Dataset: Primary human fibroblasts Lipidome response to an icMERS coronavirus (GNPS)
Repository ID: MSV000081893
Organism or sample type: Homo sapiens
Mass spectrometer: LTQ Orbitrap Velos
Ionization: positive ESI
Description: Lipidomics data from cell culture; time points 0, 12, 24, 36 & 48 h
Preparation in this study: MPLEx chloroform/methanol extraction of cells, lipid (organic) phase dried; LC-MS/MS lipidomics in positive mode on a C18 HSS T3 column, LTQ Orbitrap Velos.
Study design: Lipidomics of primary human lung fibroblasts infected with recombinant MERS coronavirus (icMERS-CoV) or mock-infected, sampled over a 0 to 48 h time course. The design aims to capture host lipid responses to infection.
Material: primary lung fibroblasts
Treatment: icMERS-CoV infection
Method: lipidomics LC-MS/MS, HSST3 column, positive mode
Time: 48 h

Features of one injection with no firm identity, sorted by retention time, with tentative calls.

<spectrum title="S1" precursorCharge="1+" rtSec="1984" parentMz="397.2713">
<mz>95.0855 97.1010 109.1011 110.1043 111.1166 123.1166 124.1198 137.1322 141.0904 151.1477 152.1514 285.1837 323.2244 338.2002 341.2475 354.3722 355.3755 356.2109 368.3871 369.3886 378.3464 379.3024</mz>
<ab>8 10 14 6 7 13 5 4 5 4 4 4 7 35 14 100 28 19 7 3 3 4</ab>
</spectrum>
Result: Neutral losses: C3H9N to 338.2002. Low-mass fragments fit 123.1166 C9H15+, 111.1166 C8H15+, 109.1011 C8H13+, 97.1010 C7H13+, 95.0855 C7H11+.

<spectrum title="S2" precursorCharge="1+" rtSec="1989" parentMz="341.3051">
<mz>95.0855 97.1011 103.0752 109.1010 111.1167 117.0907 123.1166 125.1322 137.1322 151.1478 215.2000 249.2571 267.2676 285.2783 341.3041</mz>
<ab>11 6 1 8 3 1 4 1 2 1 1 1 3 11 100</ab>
<label>"C7H11+" "C7H13+" "C5H11O2+" "C8H13+" "C8H15+" "C6H13O2+" "C9H15+" "C9H17+" "C10H17+" "C11H19+" "C13H27O2+" "C18H33+" "C18H35O+" "C18H37O2+" "precursor"</label>
</spectrum>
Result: Probably MG 18:0, C21H42O4, as [M+H-H2O]+.

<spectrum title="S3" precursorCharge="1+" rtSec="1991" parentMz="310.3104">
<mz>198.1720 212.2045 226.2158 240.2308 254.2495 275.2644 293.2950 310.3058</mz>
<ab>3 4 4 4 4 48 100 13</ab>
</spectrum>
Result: Tentative composition C20H40NO+. This scan alone may not settle the call. Much of the strong signal is not assigned to this ion.

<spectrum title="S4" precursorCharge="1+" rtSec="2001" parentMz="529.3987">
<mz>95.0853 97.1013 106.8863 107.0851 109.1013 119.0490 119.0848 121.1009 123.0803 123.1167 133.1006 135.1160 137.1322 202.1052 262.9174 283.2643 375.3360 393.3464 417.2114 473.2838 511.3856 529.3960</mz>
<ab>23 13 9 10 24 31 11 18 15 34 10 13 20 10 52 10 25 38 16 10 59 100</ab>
<label>"C7H11+" "C7H13+" "" "C8H11+" "C8H13+" "C8H7O+" "C9H11+" "C9H13+" "C8H11O+" "C9H15+" "C10H13+" "C10H15+" "C10H17+" "C9H16NO4+" "" "C18H35O2+" "C24H43N2O+" "C24H45N2O2+" "" "" "C32H51N2O3+" "precursor"</label>
</spectrum>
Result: Tentative composition C32H53N2O4+.

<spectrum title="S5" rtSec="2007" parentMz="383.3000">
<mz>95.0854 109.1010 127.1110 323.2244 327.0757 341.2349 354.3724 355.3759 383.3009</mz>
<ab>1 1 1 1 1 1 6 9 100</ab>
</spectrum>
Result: Low-mass fragments fit 109.1010 C8H13+, 95.0854 C7H11+.

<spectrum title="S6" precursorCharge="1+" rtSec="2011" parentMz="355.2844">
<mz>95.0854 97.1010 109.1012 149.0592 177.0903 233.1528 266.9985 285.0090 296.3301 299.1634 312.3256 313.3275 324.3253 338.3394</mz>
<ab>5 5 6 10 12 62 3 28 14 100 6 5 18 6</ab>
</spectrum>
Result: Low-mass fragments fit 109.1012 C8H13+, 97.1010 C7H13+, 95.0854 C7H11+.

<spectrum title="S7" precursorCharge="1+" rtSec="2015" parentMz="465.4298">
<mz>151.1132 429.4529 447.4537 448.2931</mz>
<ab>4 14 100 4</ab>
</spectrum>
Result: The ion is C30H57O3+. This scan alone may not settle the call. Much of the strong signal is not assigned to this ion.

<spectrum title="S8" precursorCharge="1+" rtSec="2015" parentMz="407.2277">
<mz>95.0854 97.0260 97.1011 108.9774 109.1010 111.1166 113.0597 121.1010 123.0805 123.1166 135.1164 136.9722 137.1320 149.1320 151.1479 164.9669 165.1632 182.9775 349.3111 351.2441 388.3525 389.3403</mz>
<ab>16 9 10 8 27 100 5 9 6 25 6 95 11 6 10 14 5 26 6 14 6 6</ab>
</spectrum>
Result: Low-mass fragments fit 151.1479 C11H19+, 149.1320 C11H17+, 137.1320 C10H17+, 135.1164 C10H15+, 123.1166 C9H15+, 121.1010 C9H13+, 111.1166 C8H15+, 109.1010 C8H13+, 97.1011 C7H13+, 95.0854 C7H11+.

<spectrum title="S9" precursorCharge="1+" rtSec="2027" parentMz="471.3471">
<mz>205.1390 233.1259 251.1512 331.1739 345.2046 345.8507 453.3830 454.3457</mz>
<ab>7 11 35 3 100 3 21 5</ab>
<label>"" "" "" "" "C21H29O4+" "" "" ""</label>
</spectrum>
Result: Tentative composition C30H47O4+. This scan alone may not settle the call.

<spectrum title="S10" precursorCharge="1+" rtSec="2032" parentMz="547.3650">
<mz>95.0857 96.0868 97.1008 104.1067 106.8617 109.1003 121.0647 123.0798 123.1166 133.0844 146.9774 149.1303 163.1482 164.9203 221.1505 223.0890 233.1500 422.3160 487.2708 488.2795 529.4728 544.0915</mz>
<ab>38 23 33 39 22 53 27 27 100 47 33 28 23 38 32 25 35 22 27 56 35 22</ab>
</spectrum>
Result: Low-mass fragments fit 163.1482 C12H19+, 123.1166 C9H15+, 104.1067 C5H14NO+, 97.1008 C7H13+, 95.0857 C7H11+. Often a marker: 104.1067 (choline); isomers are possible.

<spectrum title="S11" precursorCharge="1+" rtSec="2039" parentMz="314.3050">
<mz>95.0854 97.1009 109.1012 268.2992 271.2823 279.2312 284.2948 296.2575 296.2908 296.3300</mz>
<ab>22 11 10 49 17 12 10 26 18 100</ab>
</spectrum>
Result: Tentative composition C19H40NO2+.

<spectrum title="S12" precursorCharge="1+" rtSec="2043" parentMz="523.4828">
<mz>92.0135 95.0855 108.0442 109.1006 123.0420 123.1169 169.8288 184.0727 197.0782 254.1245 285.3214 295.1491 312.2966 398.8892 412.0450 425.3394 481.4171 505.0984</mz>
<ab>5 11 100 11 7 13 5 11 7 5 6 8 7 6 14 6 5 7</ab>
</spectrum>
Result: Low-mass fragments fit 123.1169 C9H15+, 95.0855 C7H11+.

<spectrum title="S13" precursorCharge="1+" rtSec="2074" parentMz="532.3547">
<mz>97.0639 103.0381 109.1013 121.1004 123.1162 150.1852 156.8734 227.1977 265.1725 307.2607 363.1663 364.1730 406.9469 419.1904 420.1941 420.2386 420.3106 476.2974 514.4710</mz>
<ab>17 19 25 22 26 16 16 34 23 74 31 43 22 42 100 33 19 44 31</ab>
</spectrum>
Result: Low-mass fragments fit 109.1013 C8H13+, 103.0381 C4H7O3+.

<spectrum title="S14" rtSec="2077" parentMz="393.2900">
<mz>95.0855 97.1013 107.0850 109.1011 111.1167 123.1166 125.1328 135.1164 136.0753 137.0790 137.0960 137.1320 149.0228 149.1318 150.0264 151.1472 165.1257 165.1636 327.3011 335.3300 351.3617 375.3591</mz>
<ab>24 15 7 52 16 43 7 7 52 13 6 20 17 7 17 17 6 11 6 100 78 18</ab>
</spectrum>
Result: Low-mass fragments fit 165.1636 C12H21+, 137.1320 C10H17+, 135.1164 C10H15+, 125.1328 C9H17+, 123.1166 C9H15+, 111.1167 C8H15+, 109.1011 C8H13+, 97.1013 C7H13+, 95.0855 C7H11+.

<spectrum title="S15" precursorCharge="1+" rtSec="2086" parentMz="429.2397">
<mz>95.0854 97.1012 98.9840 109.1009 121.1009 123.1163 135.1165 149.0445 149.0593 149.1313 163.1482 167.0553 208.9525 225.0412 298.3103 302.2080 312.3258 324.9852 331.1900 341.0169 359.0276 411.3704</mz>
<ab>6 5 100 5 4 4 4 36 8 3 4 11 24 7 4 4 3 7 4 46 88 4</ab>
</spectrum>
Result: Reads as siloxane background ion.

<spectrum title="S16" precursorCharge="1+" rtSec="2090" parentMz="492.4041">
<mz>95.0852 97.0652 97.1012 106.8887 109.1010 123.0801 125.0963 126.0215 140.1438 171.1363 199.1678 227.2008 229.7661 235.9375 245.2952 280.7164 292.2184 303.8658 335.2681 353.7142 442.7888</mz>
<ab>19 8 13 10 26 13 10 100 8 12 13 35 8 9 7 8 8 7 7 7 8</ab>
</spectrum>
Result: Low-mass fragments fit 140.1438 C9H18N+, 109.1010 C8H13+, 97.1012 C7H13+, 95.0852 C7H11+.

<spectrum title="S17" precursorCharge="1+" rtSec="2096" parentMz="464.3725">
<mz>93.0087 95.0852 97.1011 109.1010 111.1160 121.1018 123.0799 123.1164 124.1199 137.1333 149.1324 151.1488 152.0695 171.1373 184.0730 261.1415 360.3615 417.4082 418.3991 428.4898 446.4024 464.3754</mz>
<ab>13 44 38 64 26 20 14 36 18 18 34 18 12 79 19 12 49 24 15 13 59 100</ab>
<label>"" "C7H11+" "C7H13+" "C8H13+" "C8H15+" "C9H13+" "C8H11O+" "C9H15+" "" "C10H17+" "C11H17+" "C11H19+" "C8H10NO2+" "C10H19O2+" "" "" "C25H46N+" "" "" "" "" "precursor"</label>
</spectrum>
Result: Tentative composition C28H50NO4+. This scan alone may not settle the call.

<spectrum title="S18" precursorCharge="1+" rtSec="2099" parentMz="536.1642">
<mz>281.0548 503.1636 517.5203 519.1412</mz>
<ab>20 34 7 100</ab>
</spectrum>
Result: Reads as siloxane background ion. This scan alone may not settle the call.

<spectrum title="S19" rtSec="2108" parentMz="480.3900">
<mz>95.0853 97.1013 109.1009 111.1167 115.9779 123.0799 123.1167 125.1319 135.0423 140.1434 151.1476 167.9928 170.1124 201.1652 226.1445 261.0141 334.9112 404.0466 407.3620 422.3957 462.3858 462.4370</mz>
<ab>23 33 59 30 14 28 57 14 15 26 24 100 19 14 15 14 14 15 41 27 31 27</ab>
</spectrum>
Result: Low-mass fragments fit 151.1476 C11H19+, 140.1434 C9H18N+, 125.1319 C9H17+, 123.1167 C9H15+, 111.1167 C8H15+, 109.1009 C8H13+, 97.1013 C7H13+, 95.0853 C7H11+.

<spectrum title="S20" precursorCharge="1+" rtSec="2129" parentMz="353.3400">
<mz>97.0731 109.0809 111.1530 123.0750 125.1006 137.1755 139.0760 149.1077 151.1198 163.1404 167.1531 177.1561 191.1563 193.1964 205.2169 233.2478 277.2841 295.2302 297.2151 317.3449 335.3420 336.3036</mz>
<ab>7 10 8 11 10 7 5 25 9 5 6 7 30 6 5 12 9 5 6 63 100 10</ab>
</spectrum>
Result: The ion is C23H45O2+. This scan alone may not settle the call. Much of the strong signal is not assigned to this ion.

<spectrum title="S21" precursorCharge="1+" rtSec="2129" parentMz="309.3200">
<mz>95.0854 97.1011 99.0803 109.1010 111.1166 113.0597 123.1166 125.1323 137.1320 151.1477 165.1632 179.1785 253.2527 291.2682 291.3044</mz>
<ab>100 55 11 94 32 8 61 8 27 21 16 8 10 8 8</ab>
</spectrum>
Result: Low-mass fragments fit 109.1010 C8H13+, 97.1011 C7H13+, 95.0854 C7H11+.

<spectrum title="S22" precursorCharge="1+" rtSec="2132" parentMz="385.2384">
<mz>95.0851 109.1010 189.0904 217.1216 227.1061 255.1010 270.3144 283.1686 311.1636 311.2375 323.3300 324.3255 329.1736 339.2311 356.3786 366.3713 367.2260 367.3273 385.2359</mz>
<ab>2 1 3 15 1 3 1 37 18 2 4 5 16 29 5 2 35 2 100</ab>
<label>"C7H11+" "" "C12H13O2+" "C14H17O2+" "" "C16H15O3+" "" "C19H23O2+" "C20H23O3+" "C22H31O+" "" "" "C20H25O4+" "C23H31O2+" "" "" "C24H31O3+" "" "precursor"</label>
</spectrum>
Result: Likely formula C24H32O4 ([M+H]+, ion C24H33O4+).
